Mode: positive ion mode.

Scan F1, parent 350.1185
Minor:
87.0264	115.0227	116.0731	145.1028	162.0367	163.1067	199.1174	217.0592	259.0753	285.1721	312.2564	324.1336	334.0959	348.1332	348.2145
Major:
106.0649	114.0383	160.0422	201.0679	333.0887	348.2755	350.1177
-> [M+H]+ of C16H19N3O4S; a weak lead is Ampicillin, CC1(C)SC2C(NC(=O)C(N)c3ccccc3)C(=O)N2C1C(=O)O or something close to it. A better scan would help confirm this. Observed at 279 s.
Possible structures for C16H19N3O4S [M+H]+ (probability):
- Ampicillin, CC1(C)SC2C(NC(=O)C(N)c3ccccc3)C(=O)N2C1C(=O)O (0.41)
- CC1(C)SC(=O)C(NC(=O)C(N)c2ccccc2)=CNC1C(=O)O (0.05)
- CC1(C)SC2C(C(=O)O)N=C(C(N)c3ccccc3)N2C1C(=O)O (0.04)
- CC1(C)SC2(N)C(C(=O)C(N)c3ccccc3)C(=O)N2C1C(=O)O (0.03)
- not listed (0.47)
Annotated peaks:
- 87.0264 C4H7S+
- 106.0649 C7H8N+
- 114.0383 C5H8NS+
- 160.0422 C6H10NO2S+
- 162.0367 C9H8NS+
- 259.0753 C10H15N2O4S+
- 333.0887 C16H17N2O4S+
- 350.1177 C16H20N3O4S+ precursor

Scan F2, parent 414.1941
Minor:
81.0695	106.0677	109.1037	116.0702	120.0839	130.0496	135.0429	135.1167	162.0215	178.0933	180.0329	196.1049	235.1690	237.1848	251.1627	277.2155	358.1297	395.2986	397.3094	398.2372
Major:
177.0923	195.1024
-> Fragments with one fitting formula: 130.0496 C5H8NO3+, 81.0695 C6H9+. Formula candidates: C20H32NO6S+ (74% of fragment height). Observed at 279 s.

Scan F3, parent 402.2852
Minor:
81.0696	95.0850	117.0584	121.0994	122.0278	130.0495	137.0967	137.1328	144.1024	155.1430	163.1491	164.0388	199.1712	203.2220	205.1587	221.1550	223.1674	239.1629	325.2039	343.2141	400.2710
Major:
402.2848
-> Ion C21H40NO6+, likely [M+H]+ of C21H39NO6; structure open. Observed at 279 s.
Annotated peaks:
- 81.0696 C6H9+
- 95.0850 C7H11+
- 117.0584 C8H7N+•
- 130.0495 C5H8NO3+
- 137.0967 C9H13O+
- 137.1328 C10H17+
- 144.1024 C7H14NO2+
- 155.1430 C10H19O+
- 163.1491 C12H19+
- 205.1587 C14H21O+
- 221.1550 C14H21O2+
- 239.1629 C14H23O3+
- 343.2141 C18H31O6+
- 402.2848 C21H40NO6+ precursor

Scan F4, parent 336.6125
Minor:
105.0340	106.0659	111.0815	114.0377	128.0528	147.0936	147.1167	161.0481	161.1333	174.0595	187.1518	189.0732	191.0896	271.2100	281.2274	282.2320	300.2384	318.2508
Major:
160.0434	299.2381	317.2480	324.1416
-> Fragments with one fitting formula: 111.0815 C7H11O+, 106.0659 C7H8N+. Observed at 280 s.

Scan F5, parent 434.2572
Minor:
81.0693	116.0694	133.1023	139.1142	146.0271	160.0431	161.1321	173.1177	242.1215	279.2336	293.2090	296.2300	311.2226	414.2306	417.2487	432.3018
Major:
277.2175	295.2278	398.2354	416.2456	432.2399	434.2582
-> Best ion formula, uncertain: C21H40NO6S+. Observed at 280 s.
Annotated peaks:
- 81.0693 C6H9+
- 133.1023 C10H13+
- 146.0271 C5H8NO2S+
- 160.0431 C6H10NO2S+
- 161.1321 C12H17+
- 173.1177 C9H17O3+
- 242.1215 C12H20NO2S+
- 277.2175 C18H29O2+
- 279.2336 C18H31O2+
- 295.2278 C18H31O3+
- 311.2226 C18H31O4+
- 398.2354 C21H36NO4S+
- 416.2456 C21H38NO5S+
- 434.2582 C21H40NO6S+ precursor

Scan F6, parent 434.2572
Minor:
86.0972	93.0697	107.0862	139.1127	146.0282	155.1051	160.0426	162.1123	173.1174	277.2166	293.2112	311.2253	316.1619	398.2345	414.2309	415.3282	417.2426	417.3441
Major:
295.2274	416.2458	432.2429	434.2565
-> Best ion formula, uncertain: C21H40NO6S+. Observed at 281 s.
Annotated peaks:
- 86.0972 C5H12N+
- 93.0697 C7H9+
- 107.0862 C8H11+
- 139.1127 C9H15O+
- 146.0282 C5H8NO2S+
- 160.0426 C6H10NO2S+
- 162.1123 C7H16NO3+
- 173.1174 C9H17O3+
- 277.2166 C18H29O2+
- 293.2112 C18H29O3+
- 295.2274 C18H31O3+
- 398.2345 C21H36NO4S+
- 416.2458 C21H38NO5S+
- 434.2565 C21H40NO6S+ precursor

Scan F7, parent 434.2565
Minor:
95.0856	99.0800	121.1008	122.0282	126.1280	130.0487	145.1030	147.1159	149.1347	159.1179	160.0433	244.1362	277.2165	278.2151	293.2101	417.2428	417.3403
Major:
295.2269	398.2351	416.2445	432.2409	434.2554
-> Losses from the precursor: H2O to 416.2445, 2 H2O to 398.2351. Formula candidates: C21H40NO6S+ (84% of fragment height). Top candidate: [M+H]+ of C21H39NO6S. If C21H40NO6S+: peaks explained: 416.2445 C21H38NO5S+, 398.2351 C21H36NO4S+, 295.2269 C18H31O3+, 293.2101 C18H29O3+, 278.2151 C14H32NO2S+, 277.2165 C18H29O2+, 244.1362 C12H22NO2S+, 160.0433 C6H10NO2S+, 159.1179 C12H15+, 147.1159 C11H15+, 126.1280 C8H16N+, 122.0282 C3H8NO2S+, 121.1008 C9H13+, 99.0800 C6H11O+, 95.0856 C7H11+. Observed at 282 s.

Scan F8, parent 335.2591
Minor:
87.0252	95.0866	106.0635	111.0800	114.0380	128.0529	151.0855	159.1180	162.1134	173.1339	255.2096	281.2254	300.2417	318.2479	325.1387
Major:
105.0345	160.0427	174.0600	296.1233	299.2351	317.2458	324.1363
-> Ion C21H35O3+, likely [M+H]+ of C21H34O3; structure open. Some main peaks are unassigned, so the spectrum may be mixed. Observed at 282 s.

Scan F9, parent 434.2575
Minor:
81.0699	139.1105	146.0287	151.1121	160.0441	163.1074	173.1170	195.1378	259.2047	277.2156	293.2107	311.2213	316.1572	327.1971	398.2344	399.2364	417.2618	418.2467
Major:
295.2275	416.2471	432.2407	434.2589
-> Best ion formula, uncertain: C21H40NO6S+. Observed at 283 s.
Annotated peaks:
- 81.0699 C6H9+
- 151.1121 C10H15O+
- 173.1170 C9H17O3+
- 195.1378 C12H19O2+
- 259.2047 C18H27O+
- 277.2156 C18H29O2+
- 293.2107 C18H29O3+
- 295.2275 C18H31O3+
- 311.2213 C18H31O4+
- 316.1572 C15H26NO4S+
- 327.1971 C18H31O3S+
- 398.2344 C21H36NO4S+
- 416.2471 C21H38NO5S+
- 434.2589 C21H40NO6S+ precursor

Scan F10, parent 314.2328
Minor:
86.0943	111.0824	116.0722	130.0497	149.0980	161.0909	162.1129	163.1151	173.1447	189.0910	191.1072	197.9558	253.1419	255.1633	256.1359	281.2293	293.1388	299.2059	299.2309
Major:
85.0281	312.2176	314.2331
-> Best ion formula, uncertain: C17H32NO4+. Observed at 283 s.

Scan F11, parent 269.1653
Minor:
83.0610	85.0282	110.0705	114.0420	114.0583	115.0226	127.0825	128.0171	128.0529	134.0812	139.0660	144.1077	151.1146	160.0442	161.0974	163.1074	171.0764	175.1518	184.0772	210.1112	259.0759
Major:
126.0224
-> Formula candidates: C17H21N2O+ (29% of fragment height). Top candidate: [M+H]+ of C17H20N2O. Observed at 283 s.

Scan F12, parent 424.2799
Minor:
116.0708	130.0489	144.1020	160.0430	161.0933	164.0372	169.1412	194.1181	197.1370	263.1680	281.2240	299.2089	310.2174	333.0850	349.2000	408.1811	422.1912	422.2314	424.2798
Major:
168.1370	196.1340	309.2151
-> Ion C22H38N3O5+, likely [M+H]+ of C22H37N3O5; structure open. Observed at 283 s.

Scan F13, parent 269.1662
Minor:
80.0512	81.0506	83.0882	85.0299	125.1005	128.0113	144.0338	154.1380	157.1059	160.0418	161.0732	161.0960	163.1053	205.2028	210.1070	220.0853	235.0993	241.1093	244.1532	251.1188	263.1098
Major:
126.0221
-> Formula candidates: C17H21N2O+ (23% of fragment height). Observed at 284 s.

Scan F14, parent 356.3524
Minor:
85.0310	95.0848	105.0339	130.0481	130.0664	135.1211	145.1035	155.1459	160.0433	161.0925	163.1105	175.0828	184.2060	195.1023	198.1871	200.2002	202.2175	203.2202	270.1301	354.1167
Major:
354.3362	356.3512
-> Ion formula C22H46NO2+; adduct and structure open. Observed at 285 s.

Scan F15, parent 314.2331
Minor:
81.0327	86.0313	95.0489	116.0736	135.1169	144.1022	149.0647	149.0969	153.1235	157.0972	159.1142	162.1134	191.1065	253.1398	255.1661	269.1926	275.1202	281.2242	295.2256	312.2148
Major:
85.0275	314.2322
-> Best ion formula, uncertain: C17H32NO4+. Observed at 286 s.

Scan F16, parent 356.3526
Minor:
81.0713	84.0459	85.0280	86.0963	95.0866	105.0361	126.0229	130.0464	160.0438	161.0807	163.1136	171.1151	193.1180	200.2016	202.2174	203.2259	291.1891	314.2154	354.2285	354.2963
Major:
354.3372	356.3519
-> Best ion formula, uncertain: C22H46NO2+. Observed at 287 s.

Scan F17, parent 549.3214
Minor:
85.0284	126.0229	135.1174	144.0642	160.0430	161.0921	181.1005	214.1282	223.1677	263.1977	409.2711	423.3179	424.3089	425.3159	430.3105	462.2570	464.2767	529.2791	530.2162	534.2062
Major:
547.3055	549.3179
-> Fragments with one fitting formula: 161.0921 C6H13N2O3+, 135.1174 C10H15+, 85.0284 C4H5O2+. Observed at 288 s.

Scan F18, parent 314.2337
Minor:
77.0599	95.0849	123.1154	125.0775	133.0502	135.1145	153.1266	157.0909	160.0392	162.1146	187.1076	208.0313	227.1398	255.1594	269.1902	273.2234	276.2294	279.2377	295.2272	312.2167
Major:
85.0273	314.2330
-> Best ion formula, uncertain: C17H32NO4+. A better scan would help confirm this. Observed at 289 s.

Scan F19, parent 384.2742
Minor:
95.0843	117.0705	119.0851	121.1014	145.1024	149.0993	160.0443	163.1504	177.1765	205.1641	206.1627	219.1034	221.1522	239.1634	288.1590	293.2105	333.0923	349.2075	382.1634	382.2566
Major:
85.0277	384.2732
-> Best ion formula, uncertain: C21H38NO5+. Observed at 289 s.

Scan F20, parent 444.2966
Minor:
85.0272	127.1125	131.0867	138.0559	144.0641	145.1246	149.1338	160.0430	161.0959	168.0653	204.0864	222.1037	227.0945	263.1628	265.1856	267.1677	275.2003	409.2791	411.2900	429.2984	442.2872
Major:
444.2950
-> Fragments with one fitting formula: 138.0559 C7H8NO2+, 131.0867 C10H11+, 127.1125 C8H15O+. Observed at 289 s.

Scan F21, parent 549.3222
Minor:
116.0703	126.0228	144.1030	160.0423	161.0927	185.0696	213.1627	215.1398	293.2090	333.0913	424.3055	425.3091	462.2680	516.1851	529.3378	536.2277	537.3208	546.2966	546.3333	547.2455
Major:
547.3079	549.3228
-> Fragments with one fitting formula: 144.1030 C7H14NO2+, 116.0703 C5H10NO2+. Observed at 290 s.

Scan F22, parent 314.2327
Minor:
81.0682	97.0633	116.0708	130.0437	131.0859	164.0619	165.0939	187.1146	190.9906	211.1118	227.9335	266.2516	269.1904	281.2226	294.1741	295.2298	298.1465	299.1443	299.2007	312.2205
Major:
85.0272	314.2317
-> Best ion formula, uncertain: C17H32NO4+. Observed at 290 s.

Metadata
Organism: Mus musculus
Instrument: maXis
Preparation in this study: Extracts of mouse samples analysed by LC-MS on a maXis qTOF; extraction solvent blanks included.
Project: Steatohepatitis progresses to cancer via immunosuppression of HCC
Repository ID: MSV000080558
